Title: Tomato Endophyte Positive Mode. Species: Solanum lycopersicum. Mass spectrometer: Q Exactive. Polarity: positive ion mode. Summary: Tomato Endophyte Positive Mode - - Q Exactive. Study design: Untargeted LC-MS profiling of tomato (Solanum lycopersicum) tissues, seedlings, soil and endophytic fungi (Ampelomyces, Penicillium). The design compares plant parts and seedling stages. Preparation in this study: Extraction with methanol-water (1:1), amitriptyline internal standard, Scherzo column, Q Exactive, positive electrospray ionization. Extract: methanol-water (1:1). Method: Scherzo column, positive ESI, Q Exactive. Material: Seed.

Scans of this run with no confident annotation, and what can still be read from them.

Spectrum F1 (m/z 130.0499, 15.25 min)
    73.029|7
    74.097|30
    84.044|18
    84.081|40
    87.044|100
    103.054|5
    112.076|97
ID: Best ion formula, uncertain: C5H8NO3+. This spectrum alone may not be enough to confirm it.

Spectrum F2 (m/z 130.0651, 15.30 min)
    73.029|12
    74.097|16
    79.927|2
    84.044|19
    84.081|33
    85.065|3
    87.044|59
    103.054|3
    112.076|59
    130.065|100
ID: Ion formula C9H8N+; adduct and structure open. Possibly formed in the source.

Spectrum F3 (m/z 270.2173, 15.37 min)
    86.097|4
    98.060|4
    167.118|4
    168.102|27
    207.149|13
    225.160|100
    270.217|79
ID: C14H28N3O2+; most likely C14H27N3O2 as [M+H]+. No structure assigned.
Assigned peaks: 98.060 C5H8NO+ (C9H20N2O lost); 168.102 C9H14NO2+ (C5H14N2 lost); 207.149 C12H19N2O+ (C2H9NO lost); 225.160 C12H21N2O2+ (C2H7N lost); 270.217 precursor

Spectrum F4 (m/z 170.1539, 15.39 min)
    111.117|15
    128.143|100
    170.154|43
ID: C10H20NO+; most likely C10H19NO as [M+H]+. No structure assigned.
Ranked candidates for C10H19NO [M+H]+: N-oct-7-enylacetamide, C=CCCCCCCNC(C)=O, p=12%; something else, p=88%
Assigned peaks: 111.117 C8H15+ (C2H5NO lost); 128.143 C8H18N+ (C2H2O lost); 170.154 precursor

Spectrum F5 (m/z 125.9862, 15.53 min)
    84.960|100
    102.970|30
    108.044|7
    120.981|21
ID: Likely calcium adduct ion: CaC3H4NO2+.

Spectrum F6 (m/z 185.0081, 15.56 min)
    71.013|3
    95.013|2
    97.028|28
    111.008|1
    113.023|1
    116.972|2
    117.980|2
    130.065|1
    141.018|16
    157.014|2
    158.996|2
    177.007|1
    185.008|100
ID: Tentatively Chelidonic acid, O=C(O)c1cc(=O)cc(C(=O)O)o1 or a related isomer (C7H4O6, [M+H]+). Class: Pyrans.
Ranked candidates for C7H4O6 [M+H]+: Chelidonic acid, O=C(O)c1cc(=O)cc(C(=O)O)o1, p=47%; 4-oxopyran-2,3-dicarboxylic acid, O=C(O)c1occc(=O)c1C(=O)O, p=21%; something else, p=32%
Assigned peaks: 71.013 C3H3O2+ (C4H2O4 lost); 95.013 C5H3O2+ (C2H2O4 lost); 97.028 C5H5O2+ (C2O4 lost); 113.023 C5H5O3+ (C2O3 lost); 141.018 C6H5O4+ (CO2 lost); 157.014 C6H5O5+ (CO lost); 185.008 precursor

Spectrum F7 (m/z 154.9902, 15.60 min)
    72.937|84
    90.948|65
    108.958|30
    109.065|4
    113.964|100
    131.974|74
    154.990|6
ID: Reads as inorganic or metal-containing ion.

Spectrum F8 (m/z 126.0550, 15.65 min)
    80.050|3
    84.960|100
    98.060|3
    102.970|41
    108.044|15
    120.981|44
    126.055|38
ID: C6H8NO2+; most likely C6H7NO2 as [M+H]+. No structure assigned. Some main peaks are unassigned, so the spectrum may be mixed.

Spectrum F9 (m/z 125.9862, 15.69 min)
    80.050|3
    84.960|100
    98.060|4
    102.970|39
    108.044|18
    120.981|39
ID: Likely calcium adduct ion: CaC3H4NO2+.

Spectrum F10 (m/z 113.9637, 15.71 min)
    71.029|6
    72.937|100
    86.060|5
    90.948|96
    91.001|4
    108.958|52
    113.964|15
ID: Likely iron adduct ion: FeC2H4NO+.

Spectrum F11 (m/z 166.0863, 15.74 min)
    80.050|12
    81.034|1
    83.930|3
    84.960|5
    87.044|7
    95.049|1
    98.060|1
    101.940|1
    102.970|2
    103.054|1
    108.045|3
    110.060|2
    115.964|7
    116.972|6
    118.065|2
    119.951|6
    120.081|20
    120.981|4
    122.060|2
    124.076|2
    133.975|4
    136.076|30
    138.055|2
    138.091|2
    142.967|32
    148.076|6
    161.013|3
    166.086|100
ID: Ion formula C9H12NO2+; adduct and structure open.
Assigned peaks: 80.050 C5H6N+ (C4H6O2 lost); 87.044 C4H7O2+ (C5H5N lost); 95.049 C6H7O+ (C3H5NO lost); 98.060 C5H8NO+ (C4H4O lost); 103.054 C8H7+ (CH5NO2 lost); 108.045 C6H6NO+ (C3H6O lost); 110.060 C6H8NO+ (C3H4O lost); 118.065 C8H8N+ (CH4O2 lost); 120.081 C8H10N+ (CH2O2 lost); 122.060 C7H8NO+ (C2H4O lost); 124.076 C7H10NO+ (C2H2O lost); 136.076 C8H10NO+ (CH2O lost); 138.055 C7H8NO2+ (C2H4 lost); 138.091 C8H12NO+ (CO lost); 148.076 C9H10NO+ (H2O lost); 166.086 precursor

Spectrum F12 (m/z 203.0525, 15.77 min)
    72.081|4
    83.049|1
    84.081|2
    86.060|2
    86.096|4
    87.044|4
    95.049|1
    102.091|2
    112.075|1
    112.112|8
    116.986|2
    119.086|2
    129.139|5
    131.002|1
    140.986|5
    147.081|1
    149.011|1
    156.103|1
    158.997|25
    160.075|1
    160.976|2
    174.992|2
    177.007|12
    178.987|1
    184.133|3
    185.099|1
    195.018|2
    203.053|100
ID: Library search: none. Formula: undetermined. Fragments with one fitting formula: 87.044 C4H7O2+.

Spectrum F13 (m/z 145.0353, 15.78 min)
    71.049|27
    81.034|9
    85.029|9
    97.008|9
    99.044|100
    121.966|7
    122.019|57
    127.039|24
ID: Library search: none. Formula: undetermined. Fragments with one fitting formula: 99.044 C5H7O2+, 85.029 C4H5O2+, 71.049 C4H7O+.

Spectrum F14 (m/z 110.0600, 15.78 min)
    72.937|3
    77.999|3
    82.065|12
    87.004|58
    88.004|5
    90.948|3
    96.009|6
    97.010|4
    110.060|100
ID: Ion formula C6H8NO+; adduct and structure open. A better scan would help confirm this.

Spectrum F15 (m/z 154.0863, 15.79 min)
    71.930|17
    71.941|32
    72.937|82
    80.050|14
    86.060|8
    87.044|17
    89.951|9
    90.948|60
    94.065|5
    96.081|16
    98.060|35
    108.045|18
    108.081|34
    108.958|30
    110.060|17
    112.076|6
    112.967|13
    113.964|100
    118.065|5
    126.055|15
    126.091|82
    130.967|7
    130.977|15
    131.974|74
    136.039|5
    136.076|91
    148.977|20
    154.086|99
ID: Ion formula C8H12NO2+; adduct and structure open. Another ion of the same compound would help confirm this.

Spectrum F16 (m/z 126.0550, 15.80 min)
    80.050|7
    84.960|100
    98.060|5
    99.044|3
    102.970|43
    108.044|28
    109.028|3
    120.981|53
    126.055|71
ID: C6H8NO2+; most likely C6H7NO2 as [M+H]+. No structure assigned. Some main peaks are unassigned, so the spectrum may be mixed.

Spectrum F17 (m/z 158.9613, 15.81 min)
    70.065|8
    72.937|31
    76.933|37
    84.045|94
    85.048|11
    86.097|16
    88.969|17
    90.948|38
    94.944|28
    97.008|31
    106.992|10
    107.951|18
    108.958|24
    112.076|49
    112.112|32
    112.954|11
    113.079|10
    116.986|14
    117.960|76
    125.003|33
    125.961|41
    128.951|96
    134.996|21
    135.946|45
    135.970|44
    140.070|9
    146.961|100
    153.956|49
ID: Reads as inorganic or metal-containing ion.

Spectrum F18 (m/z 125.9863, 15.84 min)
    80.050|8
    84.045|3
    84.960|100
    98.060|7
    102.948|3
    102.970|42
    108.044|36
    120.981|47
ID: Likely calcium adduct ion: CaC3H4NO2+.

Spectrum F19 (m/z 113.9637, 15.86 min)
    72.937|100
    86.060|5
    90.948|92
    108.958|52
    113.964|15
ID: Likely iron adduct ion: FeC2H4NO+.
